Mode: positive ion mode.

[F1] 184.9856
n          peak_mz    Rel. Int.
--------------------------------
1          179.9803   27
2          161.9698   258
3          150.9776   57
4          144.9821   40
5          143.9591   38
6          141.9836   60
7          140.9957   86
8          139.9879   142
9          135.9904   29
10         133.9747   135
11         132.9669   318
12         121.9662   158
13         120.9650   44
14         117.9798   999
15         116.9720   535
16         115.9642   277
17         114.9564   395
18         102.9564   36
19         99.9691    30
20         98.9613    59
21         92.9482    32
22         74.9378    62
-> Reads as inorganic or metal-containing ion. Elutes at 436 s.

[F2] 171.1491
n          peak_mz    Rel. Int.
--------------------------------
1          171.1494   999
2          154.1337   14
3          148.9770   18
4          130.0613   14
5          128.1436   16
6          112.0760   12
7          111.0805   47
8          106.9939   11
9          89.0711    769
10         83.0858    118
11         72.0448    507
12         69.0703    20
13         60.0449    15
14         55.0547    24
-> Ion C9H19N2O+, likely [M+H]+ of C9H18N2O; structure open. Elutes at 437 s.
Possible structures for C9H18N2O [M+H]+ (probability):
- 3-Cyclohexyl-1,1-dimethylurea, CN(C)C(=O)NC1CCCCC1 (28%)
- other (72%)
Assigned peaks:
- m/z 171.1494 precursor
- m/z 111.0805 C7H11O+ (C2H8N2 lost)
- m/z 89.0711 C3H9N2O+ (C6H10 lost)
- m/z 83.0858 C6H11+ (C3H8N2O lost)
- m/z 72.0448 C3H6NO+ (C6H13N lost)

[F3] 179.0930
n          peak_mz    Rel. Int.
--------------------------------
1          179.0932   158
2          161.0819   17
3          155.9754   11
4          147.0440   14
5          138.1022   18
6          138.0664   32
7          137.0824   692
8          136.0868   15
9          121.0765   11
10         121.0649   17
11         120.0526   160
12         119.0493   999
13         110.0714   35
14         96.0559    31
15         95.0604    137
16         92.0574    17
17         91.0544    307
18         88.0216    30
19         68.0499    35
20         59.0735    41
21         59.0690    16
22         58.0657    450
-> Composition C8H11N4O+; not identified further. Elutes at 437 s.
Assigned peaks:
- m/z 179.0932 precursor
- m/z 137.0824 C6H9N4+ (C2H2O lost)
- m/z 95.0604 C5H7N2+ (C3H4N2O lost)
- m/z 58.0657 C3H8N+

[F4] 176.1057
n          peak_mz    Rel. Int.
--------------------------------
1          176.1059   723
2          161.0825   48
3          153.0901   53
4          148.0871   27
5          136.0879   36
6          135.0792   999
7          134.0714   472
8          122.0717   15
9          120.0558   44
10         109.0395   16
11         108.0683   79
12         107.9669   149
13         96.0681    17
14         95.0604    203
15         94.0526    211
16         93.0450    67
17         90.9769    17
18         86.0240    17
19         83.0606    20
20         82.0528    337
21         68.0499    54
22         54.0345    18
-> Small ions: 134.0714 C7H8N3+, 68.0499 C4H6N+. No formula scored well. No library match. Elutes at 438 s.

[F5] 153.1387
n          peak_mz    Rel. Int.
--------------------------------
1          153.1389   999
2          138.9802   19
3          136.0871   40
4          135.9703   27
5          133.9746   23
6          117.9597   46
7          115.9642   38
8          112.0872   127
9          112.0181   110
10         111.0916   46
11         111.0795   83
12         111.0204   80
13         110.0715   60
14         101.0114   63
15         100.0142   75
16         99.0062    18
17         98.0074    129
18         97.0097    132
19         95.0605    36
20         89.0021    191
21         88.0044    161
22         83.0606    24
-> Composition C9H17N2+; not identified further. This ion alone may not settle the call. Elutes at 439 s.

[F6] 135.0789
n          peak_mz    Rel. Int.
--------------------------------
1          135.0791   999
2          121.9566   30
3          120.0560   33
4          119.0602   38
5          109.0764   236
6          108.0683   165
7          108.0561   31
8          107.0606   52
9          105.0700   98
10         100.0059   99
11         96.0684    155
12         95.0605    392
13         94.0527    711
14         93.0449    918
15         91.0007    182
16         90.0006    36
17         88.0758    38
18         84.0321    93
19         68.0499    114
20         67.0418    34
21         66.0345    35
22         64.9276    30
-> Neutral losses: HCN to 108.0683. Small ions: 107.0606 C6H7N2+, 105.0700 C8H9+, 95.0605 C5H7N2+, 93.0449 C5H5N2+, 68.0499 C4H6N+. No formula scored well. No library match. Elutes at 440 s.

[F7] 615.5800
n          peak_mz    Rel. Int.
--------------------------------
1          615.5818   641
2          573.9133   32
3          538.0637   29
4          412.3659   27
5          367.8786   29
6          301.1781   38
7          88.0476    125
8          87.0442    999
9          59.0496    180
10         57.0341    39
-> Reads as inorganic or metal-containing ion. A better scan would help confirm this. Elutes at 441 s.

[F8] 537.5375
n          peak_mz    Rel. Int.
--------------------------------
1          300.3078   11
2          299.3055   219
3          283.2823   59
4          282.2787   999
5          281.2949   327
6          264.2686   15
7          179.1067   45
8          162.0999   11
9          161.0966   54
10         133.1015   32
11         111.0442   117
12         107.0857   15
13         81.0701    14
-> Tentatively N-[2-(hexadecanoylamino)ethyl]hexadecanamide, CCCCCCCCCCCCCCCC(=O)NCCNC(=O)CCCCCCCCCCCCCCC or a related isomer (C34H68N2O2, [M+H]+). Likely class: Fatty Acyls. Elutes at 442 s.
Possible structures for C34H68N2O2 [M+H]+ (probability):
- N-[2-(hexadecanoylamino)ethyl]hexadecanamide, CCCCCCCCCCCCCCCC(=O)NCCNC(=O)CCCCCCCCCCCCCCC (67%)
- other (33%)
Assigned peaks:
- m/z 299.3055 C18H39N2O+
- m/z 282.2787 C18H36NO+
- m/z 281.2949 C18H37N2+
- m/z 179.1067 C11H15O2+
- m/z 161.0966 C11H13O+
- m/z 111.0442 C6H7O2+

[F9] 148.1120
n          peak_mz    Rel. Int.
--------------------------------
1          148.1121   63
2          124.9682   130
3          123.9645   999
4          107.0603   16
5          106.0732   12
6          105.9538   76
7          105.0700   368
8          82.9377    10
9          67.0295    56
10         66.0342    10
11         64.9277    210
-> Ion formula probably C10H14N+. The call may need more than this one scan. Much of the strong signal is not assigned to this ion. Elutes at 444 s.

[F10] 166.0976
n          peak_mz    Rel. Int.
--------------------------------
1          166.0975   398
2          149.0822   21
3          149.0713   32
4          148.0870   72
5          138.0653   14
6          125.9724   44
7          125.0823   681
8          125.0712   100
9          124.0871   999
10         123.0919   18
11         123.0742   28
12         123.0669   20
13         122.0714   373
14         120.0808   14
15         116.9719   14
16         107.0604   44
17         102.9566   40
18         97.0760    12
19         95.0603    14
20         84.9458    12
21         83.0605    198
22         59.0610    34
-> Ion C8H12N3O+, likely [M+H]+ of C8H11N3O; structure open. Elutes at 445 s.
Possible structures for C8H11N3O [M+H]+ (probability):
- N-(2,5-dimethylpyrimidin-4-yl)acetamide, CC(=O)Nc1nc(C)ncc1C (in silico) (9%)
- CC(=O)Nc1cnc(C)nc1C (in silico) (4%)
- CC(=O)Nc1nc(C)cnc1C (in silico) (4%)
- other (83%)
Assigned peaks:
- m/z 166.0975 precursor
- m/z 148.0870 C8H10N3+ (H2O lost)
- m/z 125.0712 C6H9N2O+ (C2H3N lost)
- m/z 124.0871 C6H10N3+ (C2H2O lost)
- m/z 122.0714 C6H8N3+ (C2H4O lost)
- m/z 107.0604 C6H7N2+ (C2H5NO lost)
- m/z 83.0605 C4H7N2+ (C4H5NO lost)

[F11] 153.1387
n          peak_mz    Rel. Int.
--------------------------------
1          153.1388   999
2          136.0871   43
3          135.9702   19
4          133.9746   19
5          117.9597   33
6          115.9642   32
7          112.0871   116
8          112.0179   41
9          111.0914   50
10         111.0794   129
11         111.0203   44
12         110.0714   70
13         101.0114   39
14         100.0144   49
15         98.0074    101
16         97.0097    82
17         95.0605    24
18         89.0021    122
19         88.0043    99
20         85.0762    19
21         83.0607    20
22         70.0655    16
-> Composition C9H17N2+; not identified further. A better scan would help confirm this. Elutes at 450 s.

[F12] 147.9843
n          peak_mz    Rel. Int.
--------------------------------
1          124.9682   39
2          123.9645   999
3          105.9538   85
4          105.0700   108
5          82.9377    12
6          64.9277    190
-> Reads as inorganic or metal-containing ion. Elutes at 452 s.

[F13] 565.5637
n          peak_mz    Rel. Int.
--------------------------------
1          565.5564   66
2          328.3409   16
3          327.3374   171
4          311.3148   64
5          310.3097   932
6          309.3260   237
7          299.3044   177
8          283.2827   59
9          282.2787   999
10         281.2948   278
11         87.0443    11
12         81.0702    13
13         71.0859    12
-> [M+H]+ of C36H72N2O2; probably N-[2-(hexadecanoylamino)ethyl]octadecanamide, CCCCCCCCCCCCCCCCCC(=O)NCCNC(=O)CCCCCCCCCCCCCCC or a near isomer. Likely class: Fatty Acyls. Elutes at 453 s.
Possible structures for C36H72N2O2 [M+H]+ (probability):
- N-[2-(hexadecanoylamino)ethyl]octadecanamide, CCCCCCCCCCCCCCCCCC(=O)NCCNC(=O)CCCCCCCCCCCCCCC (73%)
- other (27%)
Assigned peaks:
- m/z 327.3374 C20H43N2O+
- m/z 310.3097 C20H40NO+
- m/z 309.3260 C20H41N2+
- m/z 299.3044 C18H39N2O+
- m/z 282.2787 C18H36NO+
- m/z 281.2948 C18H37N2+

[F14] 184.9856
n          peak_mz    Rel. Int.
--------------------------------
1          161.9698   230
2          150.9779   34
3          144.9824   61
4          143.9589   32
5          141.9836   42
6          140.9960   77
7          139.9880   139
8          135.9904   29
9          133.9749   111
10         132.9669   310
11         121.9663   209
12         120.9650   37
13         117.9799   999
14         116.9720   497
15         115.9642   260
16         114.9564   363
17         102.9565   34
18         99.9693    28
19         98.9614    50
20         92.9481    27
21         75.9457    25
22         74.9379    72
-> Reads as inorganic or metal-containing ion. Elutes at 457 s.

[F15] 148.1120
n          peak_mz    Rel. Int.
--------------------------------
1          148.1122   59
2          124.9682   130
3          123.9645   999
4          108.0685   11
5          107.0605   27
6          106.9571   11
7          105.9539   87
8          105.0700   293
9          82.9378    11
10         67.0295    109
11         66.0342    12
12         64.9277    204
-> Composition C10H14N+; not identified further. A better scan would help confirm this. Much of the strong signal is not assigned to this ion. Elutes at 457 s.

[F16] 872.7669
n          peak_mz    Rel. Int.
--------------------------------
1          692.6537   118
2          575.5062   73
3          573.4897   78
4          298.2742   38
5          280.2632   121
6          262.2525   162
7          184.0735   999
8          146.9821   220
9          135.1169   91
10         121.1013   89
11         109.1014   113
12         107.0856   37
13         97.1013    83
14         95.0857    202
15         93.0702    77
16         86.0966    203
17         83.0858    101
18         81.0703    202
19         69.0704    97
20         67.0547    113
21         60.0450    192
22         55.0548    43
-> Small ions: 135.1169 C10H15+, 109.1014 C8H13+, 97.1013 C7H13+, 95.0857 C7H11+, 93.0702 C7H9+, 86.0966 C5H12N+, 83.0858 C6H11+, 81.0703 C6H9+, 69.0704 C5H9+, 67.0547 C5H7+, 60.0450 C2H6NO+. No formula scored well. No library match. Elutes at 460 s.

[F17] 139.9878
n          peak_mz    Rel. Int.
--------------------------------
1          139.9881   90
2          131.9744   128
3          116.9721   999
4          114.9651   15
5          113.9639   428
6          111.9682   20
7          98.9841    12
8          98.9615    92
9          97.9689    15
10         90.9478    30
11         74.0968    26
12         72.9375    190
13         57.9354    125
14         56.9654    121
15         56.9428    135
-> Reads as inorganic or metal-containing ion. Elutes at 464 s.

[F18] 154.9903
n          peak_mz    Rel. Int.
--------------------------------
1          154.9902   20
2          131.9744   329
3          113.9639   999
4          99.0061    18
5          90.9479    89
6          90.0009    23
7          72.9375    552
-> Reads as inorganic or metal-containing ion. Elutes at 464 s.

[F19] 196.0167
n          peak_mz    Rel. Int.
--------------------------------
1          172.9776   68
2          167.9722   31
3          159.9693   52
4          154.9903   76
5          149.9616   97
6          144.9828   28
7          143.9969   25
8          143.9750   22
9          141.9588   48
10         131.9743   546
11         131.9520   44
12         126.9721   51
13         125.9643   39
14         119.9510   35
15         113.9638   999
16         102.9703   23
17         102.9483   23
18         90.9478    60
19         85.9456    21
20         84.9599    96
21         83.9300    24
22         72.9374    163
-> Reads as inorganic or metal-containing ion. Elutes at 466 s.

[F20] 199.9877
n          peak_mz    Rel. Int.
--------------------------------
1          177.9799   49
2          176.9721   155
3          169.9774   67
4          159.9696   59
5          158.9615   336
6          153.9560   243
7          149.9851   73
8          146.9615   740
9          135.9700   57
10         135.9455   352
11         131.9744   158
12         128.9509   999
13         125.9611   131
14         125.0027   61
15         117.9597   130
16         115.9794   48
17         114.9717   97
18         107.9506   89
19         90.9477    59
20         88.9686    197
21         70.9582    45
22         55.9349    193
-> Reads as inorganic or metal-containing ion. Elutes at 468 s.

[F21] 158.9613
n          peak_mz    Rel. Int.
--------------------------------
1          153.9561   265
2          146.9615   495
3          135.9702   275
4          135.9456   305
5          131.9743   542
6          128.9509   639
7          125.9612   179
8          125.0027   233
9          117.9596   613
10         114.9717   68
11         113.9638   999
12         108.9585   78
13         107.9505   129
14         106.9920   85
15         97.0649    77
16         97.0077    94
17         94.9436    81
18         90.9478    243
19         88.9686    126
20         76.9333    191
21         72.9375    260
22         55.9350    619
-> Reads as inorganic or metal-containing ion. Elutes at 468 s.

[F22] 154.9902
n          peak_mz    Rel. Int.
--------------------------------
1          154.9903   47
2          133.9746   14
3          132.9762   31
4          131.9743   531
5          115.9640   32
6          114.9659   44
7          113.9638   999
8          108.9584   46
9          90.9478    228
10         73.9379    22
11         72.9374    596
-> Reads as inorganic or metal-containing ion. Elutes at 470 s.

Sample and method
Organism or sample type: Homo sapiens
Acquired on: Q Exactive
Sample: extract: ethanol-water (9:1); clinical group: healthy; method: C18 positive ESI, Q Exactive; material: vagina
Data set: Amerindians UrbanizationGradient
Repository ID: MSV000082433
